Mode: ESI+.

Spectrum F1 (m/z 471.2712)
m/z 55.054 / 12 C4H7+; 57.034 / 15 C3H5O+; 57.070 / 53 C4H9+; 67.055 / 10 C5H7+; 71.086 / 16 C5H11+; 81.070 / 18 C6H9+; 98.984 / 100 H4O4P+; 360.226 / 11.
Assignment: Likely the lipid LPG 15:0 (C21H43O9P, [M+H]+).

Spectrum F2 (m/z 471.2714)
m/z 55.054 / 16 C4H7+; 57.034 / 17 C3H5O+; 57.070 / 81 C4H9+; 65.052 / 11; 69.070 / 15 C5H9+; 71.085 / 21 C5H11+; 85.102 / 10 C6H13+; 95.085 / 16 C7H11+; 98.984 / 100 H4O4P+; 148.030 / 9; 179.842 / 10.
Assignment: Tentative composition C21H44O9P+.

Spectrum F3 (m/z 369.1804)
m/z 160.076 / 100 C10H10NO+; 178.086 / 7 C10H12NO2+ loss of C11H13NO2; 201.102 / 5 C12H13N2O+ loss of C9H12O3; 228.901 / 5; 267.151 / 6; 309.160 / 6 C19H21N2O2+ (piece *C1=COC(C)C2CN3CCC4(C(=O)Nc5ccccc54)C3CC12); 337.156 / 10; 369.181 / 15 C21H25N2O4+ precursor.
Assignment: [M+H]+ of C21H24N2O4, probably Mitraphylline, COC(=O)C1=COC(C)C2CN3CCC4(C(=O)Nc5ccccc54)C3CC12. Class: Indolizidines.
Possible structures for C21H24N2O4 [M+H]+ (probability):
  Mitraphylline, COC(=O)C1=COC(C)C2CN3CCC4(C(=O)Nc5ccccc54)C3CC12 0.85
  other 0.15
